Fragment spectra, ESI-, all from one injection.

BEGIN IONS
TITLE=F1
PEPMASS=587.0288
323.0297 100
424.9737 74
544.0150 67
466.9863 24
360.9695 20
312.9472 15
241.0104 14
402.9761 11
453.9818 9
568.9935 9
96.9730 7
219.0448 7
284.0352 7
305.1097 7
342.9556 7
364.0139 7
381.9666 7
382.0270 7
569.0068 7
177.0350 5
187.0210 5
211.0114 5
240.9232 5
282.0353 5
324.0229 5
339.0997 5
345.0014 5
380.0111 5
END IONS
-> Likely Uridine diphosphate glucose, O=c1nc(O)ccn1C1OC(COP(=O)(O)OP(=O)(O)OC2OC(CO)C(O)C(O)C2O)C(O)C1O or a close isomer (C15H24N2O17P2, [M+Na-2H]-). Likely class: Pyrimidine nucleotides. This ion alone may not settle the call. Eluted at 451 s.
Peaks: 282.0353: C6H14NNaO8P-

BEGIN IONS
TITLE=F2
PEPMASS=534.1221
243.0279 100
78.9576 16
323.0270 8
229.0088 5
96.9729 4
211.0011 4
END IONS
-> Tentatively COC1OC(COP(=O)(O)OC2(C(=O)O)CC(O)C(NC(C)=O)C(C(O)C(O)CO)O2)C(O)C1O or a related isomer (C17H30NO16P, [M-H]-). Eluted at 450 s.
Peaks: 323.0270: C10H11O12-
Candidates for C17H30NO16P [M-H]-, with the chance of each: COC1OC(COP(=O)(O)OC2(C(=O)O)CC(O)C(NC(C)=O)C(C(O)C(O)CO)O2)C(O)C1O: 0.41; not listed: 0.59

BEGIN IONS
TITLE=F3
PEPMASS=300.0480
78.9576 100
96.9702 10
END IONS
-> Ion formula probably C8H15NO9P-. This scan alone may not settle the call. Eluted at 452 s.

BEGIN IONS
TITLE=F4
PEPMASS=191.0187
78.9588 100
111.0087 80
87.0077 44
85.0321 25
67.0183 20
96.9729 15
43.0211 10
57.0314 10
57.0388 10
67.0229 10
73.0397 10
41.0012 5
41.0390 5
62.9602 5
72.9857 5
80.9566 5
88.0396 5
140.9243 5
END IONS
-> Likely Citric acid, O=C(O)CC(O)(CC(=O)O)C(=O)O (C6H8O7, [M-H]-). Likely class: Carboxylic acids and derivatives. Eluted at 449 s.
Peaks: 41.0390: C3H5-; 67.0183: C4H3O-; 87.0077: C3H3O3-; 111.0087: C5H3O3-
Candidates for C6H8O7 [M-H]-, with the chance of each: Citric acid, O=C(O)CC(O)(CC(=O)O)C(=O)O: 0.80; Isocitric acid, O=C(O)CC(C(=O)O)C(O)C(=O)O: 0.03; not listed: 0.17

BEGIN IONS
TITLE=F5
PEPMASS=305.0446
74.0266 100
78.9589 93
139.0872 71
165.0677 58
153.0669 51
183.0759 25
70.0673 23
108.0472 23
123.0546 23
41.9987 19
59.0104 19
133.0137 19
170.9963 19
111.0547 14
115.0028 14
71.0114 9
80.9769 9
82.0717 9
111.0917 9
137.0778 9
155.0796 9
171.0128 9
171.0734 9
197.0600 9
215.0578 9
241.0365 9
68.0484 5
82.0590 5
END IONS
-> Ion formula probably C10H13N2O7S-. Eluted at 447 s.
Peaks: 41.9987: CNO-; 111.0917: C6H11N2-; 115.0028: C4H3O4-; 133.0137: C4H5O5-; 139.0872: C7H11N2O-; 153.0669: C7H9N2O2-; 165.0677: C8H9N2O2-; 170.9963: C3H7O6S-; 171.0128: C7H7O3S-; 183.0759: C8H11N2O3-; 241.0365: C10H9O7-

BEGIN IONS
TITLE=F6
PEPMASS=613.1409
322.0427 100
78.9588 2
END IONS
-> Likely CMP-N-acetyl-beta-neuraminate, CC(=O)NC1C(O)CC(OP(=O)(O)OCC2OC(n3ccc(N)nc3=O)C(O)C2O)(C(=O)O)OC1C(O)C(O)CO (C20H31N4O16P, [M-H]-). Likely class: Pyrimidine nucleotides. Eluted at 448 s.
Candidates for C20H31N4O16P [M-H]-, with the chance of each: CMP-N-acetyl-beta-neuraminate, CC(=O)NC1C(O)CC(OP(=O)(O)OCC2OC(n3ccc(N)nc3=O)C(O)C2O)(C(=O)O)OC1C(O)C(O)CO: 0.75; not listed: 0.25

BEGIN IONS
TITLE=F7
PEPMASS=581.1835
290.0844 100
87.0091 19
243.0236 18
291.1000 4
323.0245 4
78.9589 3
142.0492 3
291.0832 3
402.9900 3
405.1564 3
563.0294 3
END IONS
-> Ion formula probably C22H33N2O16-. Eluted at 449 s.
Peaks: 87.0091: C3H3O3-; 291.1000: C14H15N2O5-; 323.0245: C10H11O12-

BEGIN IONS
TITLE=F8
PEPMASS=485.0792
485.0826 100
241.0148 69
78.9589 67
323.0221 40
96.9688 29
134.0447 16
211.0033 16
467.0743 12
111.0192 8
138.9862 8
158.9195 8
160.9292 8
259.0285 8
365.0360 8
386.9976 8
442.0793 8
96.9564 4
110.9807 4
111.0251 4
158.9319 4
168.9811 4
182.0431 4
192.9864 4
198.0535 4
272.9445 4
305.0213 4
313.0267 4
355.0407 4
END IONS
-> Ion C15H22N2O14P-, likely [M-H]- of C15H23N2O14P; structure open. Eluted at 451 s.
Peaks: 78.9589: O3P-; 96.9688: H2O4P-; 111.0192: C4H3N2O2-; 134.0447: C4H8NO4-; 198.0535: C5H13NO5P-; 305.0213: C14H10O6P-; 313.0267: C4H14N2O12P-; 386.9976: C10H12O14P-; 485.0826: precursor
Candidates for C15H23N2O14P [M-H]-, with the chance of each: O=c1ccn(C2OC(COP(=O)(O)OC3OC(CO)C(O)C(O)C3O)C(O)C2O)c(=O)[nH]1: 0.18; O=CC(OP(=O)(O)OCC1OC(n2ccc(=O)[nH]c2=O)C(O)C1O)C(O)C(O)C(O)CO: 0.09; O=c1ccn(C2OC(COP(=O)(O)OCC3OC(O)C(O)C(O)C3O)C(O)C2O)c(=O)[nH]1: 0.06; O=CC(O)C(O)C(O)C(CO)OP(=O)(O)OCC1OC(n2ccc(=O)[nH]c2=O)C(O)C1O: 0.06; O=c1ccn(C2OC(COP(=O)(O)OC3C(O)C(O)C(O)C(O)C3O)C(O)C2O)c(=O)[nH]1: 0.05; not listed: 0.56

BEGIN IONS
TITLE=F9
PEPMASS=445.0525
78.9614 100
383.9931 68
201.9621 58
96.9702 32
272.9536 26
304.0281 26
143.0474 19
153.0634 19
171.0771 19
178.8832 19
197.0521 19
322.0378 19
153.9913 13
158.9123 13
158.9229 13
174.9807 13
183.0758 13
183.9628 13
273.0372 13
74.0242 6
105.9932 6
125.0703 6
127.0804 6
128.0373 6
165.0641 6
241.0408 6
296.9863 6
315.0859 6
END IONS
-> The ion is C11H19N4O11P2-. Eluted at 450 s.

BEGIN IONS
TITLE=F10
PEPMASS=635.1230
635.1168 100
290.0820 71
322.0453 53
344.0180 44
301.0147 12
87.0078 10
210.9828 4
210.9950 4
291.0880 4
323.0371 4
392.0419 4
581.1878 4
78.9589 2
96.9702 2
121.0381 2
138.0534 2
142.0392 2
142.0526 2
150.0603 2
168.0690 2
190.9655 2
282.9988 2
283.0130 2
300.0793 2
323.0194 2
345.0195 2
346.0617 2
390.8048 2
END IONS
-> Tentatively CMP-N-acetyl-beta-neuraminate, CC(=O)NC1C(O)CC(OP(=O)(O)OCC2OC(n3ccc(N)nc3=O)C(O)C2O)(C(=O)O)OC1C(O)C(O)CO (C20H31N4O16P, [M+Na-2H]-). This ion alone may not settle the call. Eluted at 450 s.
Peaks: 87.0078: C3H3O3-; 635.1168: precursor

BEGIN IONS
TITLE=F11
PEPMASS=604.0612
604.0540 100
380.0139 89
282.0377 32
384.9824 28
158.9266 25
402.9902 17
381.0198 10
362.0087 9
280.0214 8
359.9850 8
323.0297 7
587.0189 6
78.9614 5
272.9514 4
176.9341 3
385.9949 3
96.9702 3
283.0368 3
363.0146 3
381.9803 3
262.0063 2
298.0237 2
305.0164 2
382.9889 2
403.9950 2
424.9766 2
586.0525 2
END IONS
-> Ion formula probably C17H24N3O17P2-. Likely class: Pyrimidine nucleotides. This scan alone may not settle the call. Eluted at 452 s.
Candidates for C17H25N3O17P2 [M-H]-, with the chance of each: CC(=O)NC1C(OP(=O)(O)OP(=O)(O)OCC2OC(n3ccc(=O)[nH]c3=O)C(O)C2O)OC(C=O)C(O)C1O: 0.34; not listed: 0.66

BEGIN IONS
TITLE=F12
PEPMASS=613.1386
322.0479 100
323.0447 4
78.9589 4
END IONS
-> Likely CMP-N-acetyl-beta-neuraminate, CC(=O)NC1C(O)CC(OP(=O)(O)OCC2OC(n3ccc(N)nc3=O)C(O)C2O)(C(=O)O)OC1C(O)C(O)CO (C20H31N4O16P, [M-H]-). Likely class: Pyrimidine nucleotides. Eluted at 452 s.
Candidates for C20H31N4O16P [M-H]-, with the chance of each: CMP-N-acetyl-beta-neuraminate, CC(=O)NC1C(O)CC(OP(=O)(O)OCC2OC(n3ccc(N)nc3=O)C(O)C2O)(C(=O)O)OC1C(O)C(O)CO: 0.75; not listed: 0.25

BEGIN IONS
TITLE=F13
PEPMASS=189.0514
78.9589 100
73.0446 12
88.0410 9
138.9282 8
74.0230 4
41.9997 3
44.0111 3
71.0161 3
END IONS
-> The ion is C6H9N2O5-. Much of the strong signal is not assigned to this ion. Eluted at 451 s.

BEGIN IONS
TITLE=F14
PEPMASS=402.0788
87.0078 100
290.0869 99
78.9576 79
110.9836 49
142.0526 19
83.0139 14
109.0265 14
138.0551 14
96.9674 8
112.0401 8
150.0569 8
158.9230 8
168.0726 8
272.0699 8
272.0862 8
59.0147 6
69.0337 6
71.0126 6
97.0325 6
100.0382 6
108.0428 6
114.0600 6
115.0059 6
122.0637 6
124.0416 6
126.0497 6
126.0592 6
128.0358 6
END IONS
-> Ion formula probably C12H21NO12P-. This ion alone may not settle the call. Eluted at 447 s.
Peaks: 59.0147: C2H3O2-; 69.0337: C4H5O-; 83.0139: C4H3O2-; 87.0078: C3H3O3-; 112.0401: C5H6NO2-; 128.0358: C5H6NO3-; 138.0551: C7H8NO2-; 272.0699: C11H15NO5P-; 290.0869: C11H16NO8-

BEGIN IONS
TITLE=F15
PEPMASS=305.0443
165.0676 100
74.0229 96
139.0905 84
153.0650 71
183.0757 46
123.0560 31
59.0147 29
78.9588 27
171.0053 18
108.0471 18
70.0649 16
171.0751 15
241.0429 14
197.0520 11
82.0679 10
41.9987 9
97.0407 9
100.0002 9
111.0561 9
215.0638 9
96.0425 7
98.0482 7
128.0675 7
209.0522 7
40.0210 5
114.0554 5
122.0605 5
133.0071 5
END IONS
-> Ion formula probably C10H13N2O7S-. Eluted at 448 s.

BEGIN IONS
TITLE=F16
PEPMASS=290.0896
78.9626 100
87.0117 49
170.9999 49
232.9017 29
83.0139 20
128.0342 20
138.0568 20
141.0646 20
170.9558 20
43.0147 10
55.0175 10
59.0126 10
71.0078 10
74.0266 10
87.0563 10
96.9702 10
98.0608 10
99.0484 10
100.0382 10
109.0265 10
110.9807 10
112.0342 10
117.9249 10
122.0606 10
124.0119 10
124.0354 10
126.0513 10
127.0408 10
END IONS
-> Ion formula probably C11H16NO8-. This scan alone may not settle the call. Much of the strong signal is not assigned to this ion. Eluted at 447 s.

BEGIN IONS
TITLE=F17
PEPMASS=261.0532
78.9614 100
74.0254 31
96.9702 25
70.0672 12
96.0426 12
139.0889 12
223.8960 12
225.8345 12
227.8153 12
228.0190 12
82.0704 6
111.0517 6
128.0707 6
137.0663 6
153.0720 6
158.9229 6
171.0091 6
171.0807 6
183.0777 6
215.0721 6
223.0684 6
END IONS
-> Reads as inorganic or metal-containing ion. This scan alone may not settle the call. Eluted at 449 s.

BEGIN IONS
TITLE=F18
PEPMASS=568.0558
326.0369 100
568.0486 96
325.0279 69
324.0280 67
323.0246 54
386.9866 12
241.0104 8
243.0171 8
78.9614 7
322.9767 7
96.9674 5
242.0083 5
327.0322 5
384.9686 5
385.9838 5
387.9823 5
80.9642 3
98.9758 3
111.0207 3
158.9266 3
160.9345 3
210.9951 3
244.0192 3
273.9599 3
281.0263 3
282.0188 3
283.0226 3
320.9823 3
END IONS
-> Ranked ion formulas (unconfirmed): C15H23NO20P- 0.39. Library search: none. Eluted at 451 s.

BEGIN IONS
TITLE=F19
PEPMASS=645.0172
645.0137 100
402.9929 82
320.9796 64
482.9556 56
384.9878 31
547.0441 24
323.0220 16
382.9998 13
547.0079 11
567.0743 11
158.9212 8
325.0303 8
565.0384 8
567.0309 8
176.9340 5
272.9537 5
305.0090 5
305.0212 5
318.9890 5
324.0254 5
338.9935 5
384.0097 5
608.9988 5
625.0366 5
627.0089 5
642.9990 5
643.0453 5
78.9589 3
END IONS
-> Ion C15H24N2O20P3-, likely [M-H]- of C15H25N2O20P3; structure open. Likely class: Pyrimidine nucleotides. Eluted at 453 s.
Peaks: 305.0212: C14H10O6P-; 645.0137: precursor
Candidates for C15H25N2O20P3 [M-H]-, with the chance of each: O=c1ccn(C2OC(COP(=O)(O)OP(=O)(O)OP(=O)(O)OC3OC(CO)C(O)C(O)C3O)C(O)C2O)c(=O)[nH]1: 0.39; O=c1ccn(C2OC(COP(=O)(O)OP(=O)(O)OC3OC(COP(=O)(O)O)C(O)C(O)C3O)C(O)C2O)c(=O)[nH]1 (in silico): 0.04; not listed: 0.57

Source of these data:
Species: Homo sapiens
Instrument: ABI Sciex 6600 TripleTOF
Preparation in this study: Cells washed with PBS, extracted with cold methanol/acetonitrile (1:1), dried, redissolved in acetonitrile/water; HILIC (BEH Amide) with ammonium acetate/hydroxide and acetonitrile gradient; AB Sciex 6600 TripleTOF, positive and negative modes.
Genotype: circLARP2 knockout
Strain: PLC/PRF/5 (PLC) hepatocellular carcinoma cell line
Material: Cultured cells
Run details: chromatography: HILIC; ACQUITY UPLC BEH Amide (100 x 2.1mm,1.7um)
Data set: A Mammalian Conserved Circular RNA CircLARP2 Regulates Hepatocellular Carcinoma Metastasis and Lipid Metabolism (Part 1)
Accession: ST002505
